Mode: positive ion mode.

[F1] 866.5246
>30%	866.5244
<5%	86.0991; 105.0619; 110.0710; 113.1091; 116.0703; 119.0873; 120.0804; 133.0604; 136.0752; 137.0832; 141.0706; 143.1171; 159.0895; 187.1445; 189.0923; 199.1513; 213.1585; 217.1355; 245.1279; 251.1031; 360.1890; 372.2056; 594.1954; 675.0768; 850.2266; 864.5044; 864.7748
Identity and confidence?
Small ions: 141.0706 C11H9+, 120.0804 C8H10N+, 116.0703 C5H10NO2+. Commonly read as 120.0804 (phenylalanine immonium), though other structures fit. RT 6.2 min.

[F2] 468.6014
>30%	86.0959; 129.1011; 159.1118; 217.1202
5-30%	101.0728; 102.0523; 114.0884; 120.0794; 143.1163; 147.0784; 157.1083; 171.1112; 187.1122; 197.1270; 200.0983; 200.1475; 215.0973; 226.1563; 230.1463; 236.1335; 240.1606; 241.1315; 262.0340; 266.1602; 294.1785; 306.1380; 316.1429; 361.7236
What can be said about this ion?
Small ions: 86.0959 C5H12N+. Commonly read as 86.0959 (leucine or isoleucine immonium), though other structures fit. RT 5.0 min.

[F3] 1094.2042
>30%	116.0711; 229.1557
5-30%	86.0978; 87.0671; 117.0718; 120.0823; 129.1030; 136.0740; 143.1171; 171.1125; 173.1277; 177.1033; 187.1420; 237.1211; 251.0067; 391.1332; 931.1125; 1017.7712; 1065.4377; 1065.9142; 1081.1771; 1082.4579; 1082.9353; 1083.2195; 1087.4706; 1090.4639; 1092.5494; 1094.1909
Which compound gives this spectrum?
Small ions: 129.1030 C6H13N2O+, 116.0711 C5H10NO2+. RT 6.7 min.

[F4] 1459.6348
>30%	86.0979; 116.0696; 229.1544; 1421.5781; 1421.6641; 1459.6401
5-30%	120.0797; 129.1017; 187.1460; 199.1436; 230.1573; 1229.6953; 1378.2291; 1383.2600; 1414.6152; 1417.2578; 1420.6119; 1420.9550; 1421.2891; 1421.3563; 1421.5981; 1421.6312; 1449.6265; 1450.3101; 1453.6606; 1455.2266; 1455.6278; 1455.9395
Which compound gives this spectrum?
Losses from the precursor: CH3NO to 1414.6152. Small ions: 116.0696 C5H10NO2+. RT 6.7 min.

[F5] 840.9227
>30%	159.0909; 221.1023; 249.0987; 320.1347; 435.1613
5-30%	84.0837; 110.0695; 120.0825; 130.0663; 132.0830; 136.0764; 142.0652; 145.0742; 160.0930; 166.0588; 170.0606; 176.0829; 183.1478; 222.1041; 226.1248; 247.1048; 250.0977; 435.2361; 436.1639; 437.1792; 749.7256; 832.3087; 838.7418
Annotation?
Small ions: 142.0652 C10H8N+, 136.0764 C8H10NO+, 130.0663 C9H8N+. Commonly read as 130.0663 (indole methylene), though other structures fit. RT 5.6 min.

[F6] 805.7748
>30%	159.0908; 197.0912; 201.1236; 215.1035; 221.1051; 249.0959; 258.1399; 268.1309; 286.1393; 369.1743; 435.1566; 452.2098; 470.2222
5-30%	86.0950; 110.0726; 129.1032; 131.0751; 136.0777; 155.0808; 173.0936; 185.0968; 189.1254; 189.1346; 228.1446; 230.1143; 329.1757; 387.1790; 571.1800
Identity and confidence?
Small ions: 129.1032 C6H13N2O+. RT 6.0 min.

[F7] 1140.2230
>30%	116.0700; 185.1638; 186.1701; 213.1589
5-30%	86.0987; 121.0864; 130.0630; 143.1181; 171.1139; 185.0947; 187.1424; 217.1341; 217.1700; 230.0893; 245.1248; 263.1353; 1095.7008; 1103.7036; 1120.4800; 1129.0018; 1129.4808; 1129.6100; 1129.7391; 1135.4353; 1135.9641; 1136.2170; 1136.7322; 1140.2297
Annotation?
Small ions: 121.0864 C5H13O3+, 116.0700 C5H10NO2+. RT 6.7 min.

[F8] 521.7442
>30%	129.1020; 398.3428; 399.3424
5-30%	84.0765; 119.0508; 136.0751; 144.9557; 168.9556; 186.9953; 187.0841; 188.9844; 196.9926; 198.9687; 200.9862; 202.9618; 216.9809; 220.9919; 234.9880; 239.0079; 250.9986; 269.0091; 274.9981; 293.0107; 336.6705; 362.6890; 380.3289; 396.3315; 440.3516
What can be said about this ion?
No annotation. RT 5.9 min.

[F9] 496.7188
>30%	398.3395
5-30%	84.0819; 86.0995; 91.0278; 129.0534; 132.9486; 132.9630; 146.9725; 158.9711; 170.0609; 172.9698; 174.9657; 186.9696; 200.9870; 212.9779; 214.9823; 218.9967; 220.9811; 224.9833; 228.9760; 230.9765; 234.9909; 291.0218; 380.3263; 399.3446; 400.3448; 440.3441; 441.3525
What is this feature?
Small ions: 84.0819 C5H10N+. RT 6.1 min.

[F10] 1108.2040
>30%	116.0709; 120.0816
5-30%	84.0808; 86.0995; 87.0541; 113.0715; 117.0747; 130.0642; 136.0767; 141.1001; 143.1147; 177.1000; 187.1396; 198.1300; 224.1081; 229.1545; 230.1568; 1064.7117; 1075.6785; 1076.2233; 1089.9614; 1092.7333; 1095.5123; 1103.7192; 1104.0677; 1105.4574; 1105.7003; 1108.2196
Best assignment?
Small ions: 136.0767 C8H10NO+, 120.0816 C8H10N+, 116.0709 C5H10NO2+, 113.0715 C5H9N2O+, 84.0808 C5H10N+. Commonly read as 120.0816 (phenylalanine immonium), 84.0808 (lysine or pipecolate immonium), though other structures fit. RT 6.6 min.

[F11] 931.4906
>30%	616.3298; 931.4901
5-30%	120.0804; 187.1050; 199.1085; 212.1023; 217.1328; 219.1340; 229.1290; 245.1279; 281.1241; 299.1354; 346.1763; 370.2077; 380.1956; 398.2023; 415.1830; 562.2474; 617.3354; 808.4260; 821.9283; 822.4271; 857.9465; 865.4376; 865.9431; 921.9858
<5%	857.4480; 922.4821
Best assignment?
Small ions: 120.0804 C8H10N+. RT 5.3 min.

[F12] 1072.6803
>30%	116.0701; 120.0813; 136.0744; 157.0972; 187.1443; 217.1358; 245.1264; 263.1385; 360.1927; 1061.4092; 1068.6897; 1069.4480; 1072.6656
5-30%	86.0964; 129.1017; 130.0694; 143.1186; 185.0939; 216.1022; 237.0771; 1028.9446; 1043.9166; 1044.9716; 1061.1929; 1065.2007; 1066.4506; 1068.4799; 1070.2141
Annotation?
Small ions: 143.1186 C7H15N2O+, 120.0813 C8H10N+, 116.0701 C5H10NO2+, 86.0964 C5H12N+. Commonly read as 120.0813 (phenylalanine immonium), 86.0964 (leucine or isoleucine immonium), though other structures fit. RT 6.5 min.

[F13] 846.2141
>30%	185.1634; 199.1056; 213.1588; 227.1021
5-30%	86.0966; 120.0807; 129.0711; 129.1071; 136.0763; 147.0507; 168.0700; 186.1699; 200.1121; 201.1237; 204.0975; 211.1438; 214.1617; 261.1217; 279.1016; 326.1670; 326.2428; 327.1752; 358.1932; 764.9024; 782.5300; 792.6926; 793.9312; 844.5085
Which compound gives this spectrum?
Small ions: 129.0711 C10H9+, 120.0807 C8H10N+, 86.0966 C5H12N+. Commonly read as 120.0807 (phenylalanine immonium), 86.0966 (leucine or isoleucine immonium), though other structures fit. RT 6.1 min.

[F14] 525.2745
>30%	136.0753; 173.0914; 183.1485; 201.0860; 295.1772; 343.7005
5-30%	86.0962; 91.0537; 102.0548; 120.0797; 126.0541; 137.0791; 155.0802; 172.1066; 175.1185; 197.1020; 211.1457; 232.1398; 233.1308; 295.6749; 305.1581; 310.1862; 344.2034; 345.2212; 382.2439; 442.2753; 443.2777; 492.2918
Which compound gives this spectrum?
Small ions: 102.0548 C4H8NO2+, 86.0962 C5H12N+. RT 5.3 min.

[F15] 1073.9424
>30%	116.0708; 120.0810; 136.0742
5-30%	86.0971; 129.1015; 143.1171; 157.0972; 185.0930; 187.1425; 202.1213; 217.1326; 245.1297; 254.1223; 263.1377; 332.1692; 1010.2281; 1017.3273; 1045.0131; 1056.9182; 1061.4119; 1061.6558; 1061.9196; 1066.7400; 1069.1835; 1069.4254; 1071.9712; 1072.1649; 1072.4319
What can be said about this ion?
Losses from the precursor: NH3 to 1056.9182. Small ions: 120.0810 C8H10N+, 116.0708 C5H10NO2+, 86.0971 C5H12N+. Commonly read as 120.0810 (phenylalanine immonium), 86.0971 (leucine or isoleucine immonium), though other structures fit. RT 6.5 min.

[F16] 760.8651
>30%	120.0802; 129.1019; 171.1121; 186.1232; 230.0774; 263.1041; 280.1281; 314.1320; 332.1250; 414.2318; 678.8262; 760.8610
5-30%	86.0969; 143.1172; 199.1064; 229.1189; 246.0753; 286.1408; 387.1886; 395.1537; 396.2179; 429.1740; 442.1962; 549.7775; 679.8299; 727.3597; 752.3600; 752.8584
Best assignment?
Small ions: 86.0969 C5H12N+. Commonly read as 86.0969 (leucine or isoleucine immonium), though other structures fit. RT 5.0 min.

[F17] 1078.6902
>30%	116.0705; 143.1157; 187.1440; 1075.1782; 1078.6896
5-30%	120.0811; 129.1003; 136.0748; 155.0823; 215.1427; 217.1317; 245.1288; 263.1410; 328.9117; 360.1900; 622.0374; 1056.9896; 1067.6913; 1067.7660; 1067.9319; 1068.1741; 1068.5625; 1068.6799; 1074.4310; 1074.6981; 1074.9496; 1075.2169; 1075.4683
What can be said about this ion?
Small ions: 120.0811 C8H10N+, 116.0705 C5H10NO2+. Commonly read as 120.0811 (phenylalanine immonium), though other structures fit. RT 6.3 min.

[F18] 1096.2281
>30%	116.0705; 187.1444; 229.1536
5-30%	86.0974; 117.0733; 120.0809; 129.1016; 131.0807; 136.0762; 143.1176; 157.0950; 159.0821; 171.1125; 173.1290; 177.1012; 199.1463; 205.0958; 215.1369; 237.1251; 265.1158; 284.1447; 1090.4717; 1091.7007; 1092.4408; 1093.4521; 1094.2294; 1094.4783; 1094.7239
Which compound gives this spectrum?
Small ions: 131.0807 C5H11N2O2+, 120.0809 C8H10N+, 116.0705 C5H10NO2+, 86.0974 C5H12N+. Commonly read as 120.0809 (phenylalanine immonium), 86.0974 (leucine or isoleucine immonium), though other structures fit. RT 6.7 min.

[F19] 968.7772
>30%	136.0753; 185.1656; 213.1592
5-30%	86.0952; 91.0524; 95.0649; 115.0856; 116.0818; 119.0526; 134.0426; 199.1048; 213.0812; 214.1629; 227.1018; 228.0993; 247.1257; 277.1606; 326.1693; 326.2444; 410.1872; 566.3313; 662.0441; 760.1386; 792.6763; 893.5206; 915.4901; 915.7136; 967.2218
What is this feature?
Small ions: 115.0856 C5H11N2O+, 86.0952 C5H12N+. RT 6.3 min.

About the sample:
Species: Solanum tuberosum
Acquired on: maXis Impact
Study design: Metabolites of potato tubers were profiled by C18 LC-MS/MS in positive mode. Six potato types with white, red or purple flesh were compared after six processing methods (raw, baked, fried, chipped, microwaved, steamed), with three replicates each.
Material: potato tuber
Strain: Atlantic
Treatment: raw (unprocessed)
Flesh color: White
Method: C18 reversed-phase, positive polarity, maXis Impact
Project: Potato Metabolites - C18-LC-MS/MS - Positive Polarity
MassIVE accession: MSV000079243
